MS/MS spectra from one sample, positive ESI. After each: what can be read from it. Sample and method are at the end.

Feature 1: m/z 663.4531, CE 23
(607.390, 100) "C38H56O4P+ (C4H8 lost)" | (551.328, 81) "C34H48O4P+ (C8H16 lost)" | (663.453, 38) "C42H64O4P+ precursor" | (495.265, 27) "C30H40O4P+ (C12H24 lost)" | (380.353, 10) | (381.356, 8) | (552.333, 3) | (608.394, 3) |
(279.231, 2)
-> Likely Tris(2,4-di-tert-butylphenyl)phosphate, CC(C)(C)c1ccc(OP(=O)(Oc2ccc(C(C)(C)C)cc2C(C)(C)C)Oc2ccc(C(C)(C)C)cc2C(C)(C)C)c(C(C)(C)C)c1 (C42H63O4P, [M+H]+). Likely class: Organic phosphoric acids and derivatives. The spectrum may be mixed. Retention time: 567 s.
Chance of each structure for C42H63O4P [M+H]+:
  Tris(2,4-di-tert-butylphenyl)phosphate, CC(C)(C)c1ccc(OP(=O)(Oc2ccc(C(C)(C)C)cc2C(C)(C)C)Oc2ccc(C(C)(C)C)cc2C(C)(C)C)c(C(C)(C)C)c1 (0.78)
  something else (0.22)

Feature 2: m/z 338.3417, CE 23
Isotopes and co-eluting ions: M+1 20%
(338.342, 100) "C22H44NO+ precursor" | (321.315, 14) "C22H41O+ (NH3 lost)" | (303.305, 6) "C22H39+ (H2O + NH3 lost)" | (97.101, 3) "C7H13+" | (111.117, 2) "C8H15+" | (95.085, 2) "C7H11+" | (190.148, 2) | (198.185, 1) "C12H24NO+ (C10H20 lost)" |
(333.190, 1) | (72.044, 1) "C3H6NO+" | (307.752, 1) | (82.082, 1) | (184.169, 1) "C11H22NO+ (C11H22 lost)"
-> Tentatively the lipid FA 22:1 amide (C22H43NO, [M+H]+). Retention time: 569 s.

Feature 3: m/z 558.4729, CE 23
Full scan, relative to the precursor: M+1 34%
(397.331, 100) "C24H45O4+ (C8H19NO2 lost)" | (369.300, 47) "C22H41O4+ (C10H23NO2 lost)" | (133.085, 15) | (400.362, 15) | (163.944, 13) | (106.126, 13) | (69.892, 13) | (471.501, 13)
-> Tentative composition C32H64NO6+. Retention time: 570 s.

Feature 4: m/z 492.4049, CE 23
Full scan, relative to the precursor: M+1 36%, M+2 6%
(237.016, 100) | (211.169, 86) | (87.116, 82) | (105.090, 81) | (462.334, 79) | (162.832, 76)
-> Tentative composition C30H54NO4+. A better scan would help confirm this. Some main peaks are unassigned, so the spectrum may be mixed. Retention time: 571 s.

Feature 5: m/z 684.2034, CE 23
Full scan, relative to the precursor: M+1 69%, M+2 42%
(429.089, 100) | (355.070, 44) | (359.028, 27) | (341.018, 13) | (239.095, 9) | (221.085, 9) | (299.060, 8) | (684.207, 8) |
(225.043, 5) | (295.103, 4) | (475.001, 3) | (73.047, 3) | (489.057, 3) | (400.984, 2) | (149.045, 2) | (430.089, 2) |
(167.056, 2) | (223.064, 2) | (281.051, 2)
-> Reads as siloxane background ion. Retention time: 572 s.

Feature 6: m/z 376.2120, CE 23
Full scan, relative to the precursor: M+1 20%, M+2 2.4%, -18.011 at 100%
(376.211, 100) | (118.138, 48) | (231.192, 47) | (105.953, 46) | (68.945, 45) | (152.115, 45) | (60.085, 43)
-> Tentative composition C21H30NO5+. A better scan would help confirm this. Some main peaks are unassigned, so the spectrum may be mixed. Retention time: 572 s.

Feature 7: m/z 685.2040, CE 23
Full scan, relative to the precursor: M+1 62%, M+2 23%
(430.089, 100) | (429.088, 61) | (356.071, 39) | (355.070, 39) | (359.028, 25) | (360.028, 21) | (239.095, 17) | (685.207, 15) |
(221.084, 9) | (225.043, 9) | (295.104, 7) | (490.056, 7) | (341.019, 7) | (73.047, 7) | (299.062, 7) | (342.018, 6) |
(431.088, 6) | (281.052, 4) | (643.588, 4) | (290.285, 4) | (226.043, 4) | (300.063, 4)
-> Reads as siloxane background ion. Retention time: 572 s.

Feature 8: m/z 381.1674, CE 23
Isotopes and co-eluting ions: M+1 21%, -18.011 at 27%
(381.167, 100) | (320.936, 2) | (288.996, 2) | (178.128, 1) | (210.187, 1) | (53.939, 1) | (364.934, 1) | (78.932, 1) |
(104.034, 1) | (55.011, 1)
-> Tentative composition C21H26NaO5+. This ion alone may not settle the call. Retention time: 572 s.

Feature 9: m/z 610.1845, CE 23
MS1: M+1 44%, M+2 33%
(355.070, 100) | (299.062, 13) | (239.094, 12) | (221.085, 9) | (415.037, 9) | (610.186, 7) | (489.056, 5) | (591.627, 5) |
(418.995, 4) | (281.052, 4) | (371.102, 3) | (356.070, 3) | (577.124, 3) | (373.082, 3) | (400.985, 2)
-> Reads as siloxane background ion. Retention time: 573 s.

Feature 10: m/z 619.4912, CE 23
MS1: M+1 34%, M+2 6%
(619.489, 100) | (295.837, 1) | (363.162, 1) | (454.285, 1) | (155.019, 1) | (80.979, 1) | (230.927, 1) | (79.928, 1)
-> Ion formula C36H68NaO6+; adduct and structure open. This ion alone may not settle the call. Retention time: 573 s.

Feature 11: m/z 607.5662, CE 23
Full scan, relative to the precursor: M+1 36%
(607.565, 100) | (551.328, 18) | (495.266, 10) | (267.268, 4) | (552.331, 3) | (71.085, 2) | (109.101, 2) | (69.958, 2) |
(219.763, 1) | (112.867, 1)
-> Ion formula C39H75O4+; adduct and structure open. A better scan would help confirm this. Retention time: 574 s.

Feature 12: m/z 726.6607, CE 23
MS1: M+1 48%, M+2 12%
(102.128, 100) "C6H16N+" | (726.657, 19) "C44H88NO6+ precursor" | (363.290, 13) "C23H39O3+" | (112.062, 11) | (313.868, 11) | (283.202, 11) | (122.076, 10)
-> Tentative composition C44H88NO6+. Retention time: 574 s.

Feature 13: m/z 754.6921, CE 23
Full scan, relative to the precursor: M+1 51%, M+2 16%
(102.128, 100) | (695.463, 17) | (571.469, 17) | (85.101, 11) "C6H13+" | (154.064, 9) | (523.302, 9) | (584.349, 9) | (535.960, 8) |
(425.519, 8) | (285.117, 8) | (399.164, 8) | (715.626, 8) | (171.221, 7)
-> Tentative composition C46H92NO6+. A better scan would help confirm this. Retention time: 574 s.

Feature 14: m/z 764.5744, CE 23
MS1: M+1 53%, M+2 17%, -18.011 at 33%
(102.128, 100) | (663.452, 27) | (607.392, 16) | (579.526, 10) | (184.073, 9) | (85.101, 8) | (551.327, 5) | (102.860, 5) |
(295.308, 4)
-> Unassigned. Retention time: 576 s.

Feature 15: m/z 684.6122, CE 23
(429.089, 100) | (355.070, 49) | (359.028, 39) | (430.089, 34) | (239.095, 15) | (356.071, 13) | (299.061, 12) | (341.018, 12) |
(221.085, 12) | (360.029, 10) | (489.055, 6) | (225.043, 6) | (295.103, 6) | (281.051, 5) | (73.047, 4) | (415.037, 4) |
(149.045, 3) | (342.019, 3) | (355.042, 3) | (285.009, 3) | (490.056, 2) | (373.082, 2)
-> Reads as siloxane background ion. The spectrum may be mixed. Retention time: 576 s.

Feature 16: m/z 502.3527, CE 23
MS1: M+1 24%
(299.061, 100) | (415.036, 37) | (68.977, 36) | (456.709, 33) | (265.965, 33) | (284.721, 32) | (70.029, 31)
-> Reads as siloxane background ion. A better scan would help confirm this. Retention time: 576 s.

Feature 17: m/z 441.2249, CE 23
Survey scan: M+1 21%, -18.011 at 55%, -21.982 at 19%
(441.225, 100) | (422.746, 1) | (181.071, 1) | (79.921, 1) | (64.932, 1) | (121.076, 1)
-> Tentative composition C24H34NaO6+. This ion alone may not settle the call. Retention time: 577 s.

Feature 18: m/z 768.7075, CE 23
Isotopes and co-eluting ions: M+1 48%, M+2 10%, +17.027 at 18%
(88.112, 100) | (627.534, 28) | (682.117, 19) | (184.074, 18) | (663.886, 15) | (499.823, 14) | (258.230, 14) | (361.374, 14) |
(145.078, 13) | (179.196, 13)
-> Tentative composition C47H94NO6+. Retention time: 577 s.

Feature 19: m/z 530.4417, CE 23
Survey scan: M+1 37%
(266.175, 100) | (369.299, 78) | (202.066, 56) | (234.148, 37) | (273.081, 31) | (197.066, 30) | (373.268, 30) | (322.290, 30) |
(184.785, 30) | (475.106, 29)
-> Tentative composition C30H60NO6+. Retention time: 578 s.

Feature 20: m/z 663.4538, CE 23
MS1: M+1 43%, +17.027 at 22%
(607.390, 100) "C38H56O4P+ (C4H8 lost)" | (551.328, 88) "C34H48O4P+ (C8H16 lost)" | (663.453, 36) "C42H64O4P+ precursor" | (495.265, 22) "C30H40O4P+ (C12H24 lost)" | (380.353, 10) | (381.355, 8) | (608.394, 4) | (129.889, 2) |
(379.944, 2)
-> Likely Tris(2,4-di-tert-butylphenyl)phosphate, CC(C)(C)c1ccc(OP(=O)(Oc2ccc(C(C)(C)C)cc2C(C)(C)C)Oc2ccc(C(C)(C)C)cc2C(C)(C)C)c(C(C)(C)C)c1 (C42H63O4P, [M+H]+). Likely class: Organic phosphoric acids and derivatives. Retention time: 578 s.
Chance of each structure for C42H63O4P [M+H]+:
  Tris(2,4-di-tert-butylphenyl)phosphate, CC(C)(C)c1ccc(OP(=O)(Oc2ccc(C(C)(C)C)cc2C(C)(C)C)Oc2ccc(C(C)(C)C)cc2C(C)(C)C)c(C(C)(C)C)c1 (0.78)
  something else (0.22)

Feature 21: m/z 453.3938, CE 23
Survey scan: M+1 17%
(453.394, 100) "C28H53O4+ precursor" | (81.070, 8) "C6H9+" | (127.112, 4) "C8H15O+" | (95.085, 4) "C7H11+" | (155.143, 4) "C10H19O+" | (183.174, 3) "C12H23O+" | (85.101, 3) "C6H13+" | (57.070, 3) "C4H9+" |
(102.992, 3) | (99.080, 3) "C6H11O+" | (301.858, 3) | (108.845, 2) | (118.961, 2) | (342.186, 2) | (50.969, 2) | (161.957, 2)
-> Tentative composition C28H53O4+. Retention time: 579 s.
Chance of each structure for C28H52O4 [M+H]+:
  CCCCCCCCCCCOC(=O)C1CCCCC1C(=O)OCCCCCCC(C)C (0.09)
  1-O-decyl 2-O-(8-methylnonyl) cyclohexane-1,2-dicarboxylate, CCCCCCCCCCOC(=O)C1CCCCC1C(=O)OCCCCCCCC(C)C (0.04)
  something else (0.87)

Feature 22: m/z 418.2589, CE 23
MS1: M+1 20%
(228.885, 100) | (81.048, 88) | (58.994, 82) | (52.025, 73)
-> Tentative composition C24H36NO5+. A better scan would help confirm this. Some main peaks are unassigned, so the spectrum may be mixed. Retention time: 580 s.

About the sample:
Organism: Homo sapiens
Instrument: Thermo Orbitrap Exploris 240
Sample metadata: time: 72 hours post infection; material: cultured fibroblast cells; treatment: HCMV infection (TB40/E-GFP); strain: HFF-hTERT fibroblasts; chromatography: Reversed phase; Phenomenex Kinetex C18 (100 x 2.1mm,2.6um)
Dataset: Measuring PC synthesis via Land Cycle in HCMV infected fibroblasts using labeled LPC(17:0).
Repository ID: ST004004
